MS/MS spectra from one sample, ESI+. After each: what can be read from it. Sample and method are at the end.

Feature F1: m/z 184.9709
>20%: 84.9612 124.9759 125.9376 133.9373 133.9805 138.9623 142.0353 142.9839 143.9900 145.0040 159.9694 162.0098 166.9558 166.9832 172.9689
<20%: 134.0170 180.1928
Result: Reads as inorganic or metal-containing ion. A better scan would help confirm this. Confidence 0.75. Eluted at 1.2 min.

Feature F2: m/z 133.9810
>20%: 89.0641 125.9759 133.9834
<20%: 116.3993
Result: Reads as inorganic or metal-containing ion. A better scan would help confirm this. Confidence 0.73. Eluted at 1.7 min.

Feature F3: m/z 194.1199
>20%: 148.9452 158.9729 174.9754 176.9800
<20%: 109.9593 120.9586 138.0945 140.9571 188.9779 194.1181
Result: Reads as inorganic or metal-containing ion. Confidence 0.80. Eluted at 1.6 min.

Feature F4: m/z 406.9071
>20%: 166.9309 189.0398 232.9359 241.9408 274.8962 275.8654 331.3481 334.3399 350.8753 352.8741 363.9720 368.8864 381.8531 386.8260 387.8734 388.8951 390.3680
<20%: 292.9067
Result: Losses from the precursor: H2O to 388.8951, 3 H2O to 352.8741. Eluted at 1.6 min.

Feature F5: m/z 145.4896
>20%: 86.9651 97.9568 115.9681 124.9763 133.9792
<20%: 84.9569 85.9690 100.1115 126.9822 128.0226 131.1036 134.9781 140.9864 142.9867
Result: Reads as inorganic or metal-containing ion. Confidence 0.80. Eluted at 1.6 min.

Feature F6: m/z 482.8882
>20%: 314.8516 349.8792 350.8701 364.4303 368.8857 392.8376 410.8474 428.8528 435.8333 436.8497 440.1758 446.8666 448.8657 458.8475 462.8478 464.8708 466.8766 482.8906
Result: Losses from the precursor: 2 H2O to 446.8666, C2H6O to 436.8497, 3 H2O to 428.8528. Eluted at 1.7 min.

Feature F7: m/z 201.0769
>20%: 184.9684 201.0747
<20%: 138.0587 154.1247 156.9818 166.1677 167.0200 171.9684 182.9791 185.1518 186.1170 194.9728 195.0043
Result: Reads as inorganic or metal-containing ion. A better scan would help confirm this. Confidence 0.78. Eluted at 1.2 min.

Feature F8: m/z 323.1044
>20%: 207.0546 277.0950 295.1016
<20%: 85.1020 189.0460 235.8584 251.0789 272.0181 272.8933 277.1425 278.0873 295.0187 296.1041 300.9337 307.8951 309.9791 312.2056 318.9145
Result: Ion C18H15N2O4+, likely [M+H]+ of C18H14N2O4; structure open. A better scan would help confirm this. Confidence 0.70. Eluted at 1.6 min.
Assigned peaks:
- 207.0546: C13H7N2O+
- 251.0789: C15H11N2O2+ (C3H4O2 lost)
- 277.0950: C17H13N2O2+ (CH2O2 lost)
Possible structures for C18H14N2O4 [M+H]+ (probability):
- CC(C(=O)O)N1C(=O)c2ccccc2N2C(=O)c3ccccc3C21 (in silico) (0.12)
- other (0.88)

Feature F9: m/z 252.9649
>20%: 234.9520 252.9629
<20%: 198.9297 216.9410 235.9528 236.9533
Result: Reads as inorganic or metal-containing ion. Confidence 0.80. Eluted at 1.5 min.

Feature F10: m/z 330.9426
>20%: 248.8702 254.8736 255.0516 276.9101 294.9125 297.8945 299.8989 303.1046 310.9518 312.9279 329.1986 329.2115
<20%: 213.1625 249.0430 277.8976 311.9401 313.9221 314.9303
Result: Losses from the precursor: CH5N to 299.8989, 3 H2O to 276.9101. Eluted at 1.5 min.

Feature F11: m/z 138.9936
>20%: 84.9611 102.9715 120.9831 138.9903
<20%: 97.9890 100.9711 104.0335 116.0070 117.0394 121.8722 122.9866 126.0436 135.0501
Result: Probably not a sample metabolite as such: calcium adduct ion, CaCH7O5+. Confidence 0.79. Eluted at 1.8 min.

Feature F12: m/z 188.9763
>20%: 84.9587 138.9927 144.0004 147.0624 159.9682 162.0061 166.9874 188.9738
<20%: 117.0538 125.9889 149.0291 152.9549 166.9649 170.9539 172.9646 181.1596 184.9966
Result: Reads as inorganic or metal-containing ion. A better scan would help confirm this. Confidence 0.63. Eluted at 1.5 min.

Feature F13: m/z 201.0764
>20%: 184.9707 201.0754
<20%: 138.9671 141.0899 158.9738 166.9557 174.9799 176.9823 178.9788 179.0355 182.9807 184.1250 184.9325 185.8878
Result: Reads as inorganic or metal-containing ion. A better scan would help confirm this. Confidence 0.56. Eluted at 1.7 min.

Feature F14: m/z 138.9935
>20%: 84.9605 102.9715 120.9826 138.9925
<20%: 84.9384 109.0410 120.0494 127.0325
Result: Probably not a sample metabolite as such: calcium adduct ion, CaCH7O5+. Confidence 0.79. Eluted at 1.3 min.

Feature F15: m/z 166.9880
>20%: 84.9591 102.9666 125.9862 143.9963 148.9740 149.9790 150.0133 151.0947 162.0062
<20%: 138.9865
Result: Reads as inorganic or metal-containing ion. A better scan would help confirm this. Confidence 0.75. Eluted at 1.5 min.

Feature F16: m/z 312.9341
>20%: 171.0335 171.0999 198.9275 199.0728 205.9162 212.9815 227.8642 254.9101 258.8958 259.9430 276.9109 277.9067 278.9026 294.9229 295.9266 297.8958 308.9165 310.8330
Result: Losses from the precursor: H2O to 294.9229, 2 H2O to 276.9109. Eluted at 1.6 min.

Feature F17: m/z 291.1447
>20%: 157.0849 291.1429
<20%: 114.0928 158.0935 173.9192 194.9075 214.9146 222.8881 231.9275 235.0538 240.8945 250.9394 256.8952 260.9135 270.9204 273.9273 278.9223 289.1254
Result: Best ion formula, uncertain: C11H24NaO7+. This ion alone may not settle the call. Eluted at 1.5 min.

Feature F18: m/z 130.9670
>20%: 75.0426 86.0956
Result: Reads as inorganic or metal-containing ion. A better scan would help confirm this. Confidence 0.61. Eluted at 1.7 min.

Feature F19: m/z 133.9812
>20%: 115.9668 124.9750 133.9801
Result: Reads as inorganic or metal-containing ion. A better scan would help confirm this. Confidence 0.78. Eluted at 1.7 min.

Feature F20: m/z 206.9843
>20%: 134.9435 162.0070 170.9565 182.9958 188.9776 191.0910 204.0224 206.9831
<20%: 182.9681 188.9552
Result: Best ion formula, uncertain: C2H9O7P2+. A better scan would help confirm this. Some main peaks are unassigned, so the spectrum may be mixed. Eluted at 1.7 min.

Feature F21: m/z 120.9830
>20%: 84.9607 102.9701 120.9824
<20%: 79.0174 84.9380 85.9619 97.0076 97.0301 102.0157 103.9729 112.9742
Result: Reads as inorganic or metal-containing ion. A better scan would help confirm this. Confidence 0.65. Eluted at 1.9 min.

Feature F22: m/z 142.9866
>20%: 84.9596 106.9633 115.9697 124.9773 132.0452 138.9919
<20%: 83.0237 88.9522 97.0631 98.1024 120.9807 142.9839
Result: Reads as inorganic or metal-containing ion. Confidence 0.80. Eluted at 1.5 min.

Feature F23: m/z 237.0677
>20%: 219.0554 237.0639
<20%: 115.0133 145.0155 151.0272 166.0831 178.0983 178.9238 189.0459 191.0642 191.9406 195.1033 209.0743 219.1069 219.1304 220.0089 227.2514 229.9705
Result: Best ion formula, uncertain: C14H9N2O2+. A better scan would help confirm this. Eluted at 1.4 min.

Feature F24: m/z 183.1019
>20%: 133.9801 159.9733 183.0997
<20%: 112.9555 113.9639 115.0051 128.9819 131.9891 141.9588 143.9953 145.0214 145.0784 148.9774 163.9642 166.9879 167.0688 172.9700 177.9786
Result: Reads as inorganic or metal-containing ion. A better scan would help confirm this. Confidence 0.76. Eluted at 1.5 min.

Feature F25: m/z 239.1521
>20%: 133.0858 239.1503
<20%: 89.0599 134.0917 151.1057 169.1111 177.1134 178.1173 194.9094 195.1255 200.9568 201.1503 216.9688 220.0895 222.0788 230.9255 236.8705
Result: Best ion formula, uncertain: C10H23O6+. A better scan would help confirm this. Eluted at 1.7 min.

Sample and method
Organism: Homo sapiens
MS platform: maXis
Preparation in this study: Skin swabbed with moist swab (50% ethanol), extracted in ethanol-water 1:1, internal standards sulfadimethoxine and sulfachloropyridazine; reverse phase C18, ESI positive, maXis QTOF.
Material: facial skin swab
Extract: ethanol-water 1:1
Method: C18 reverse phase, ESI positive, maXis
Clinical group: healthy
Project: Shiseido skin samples
Accession: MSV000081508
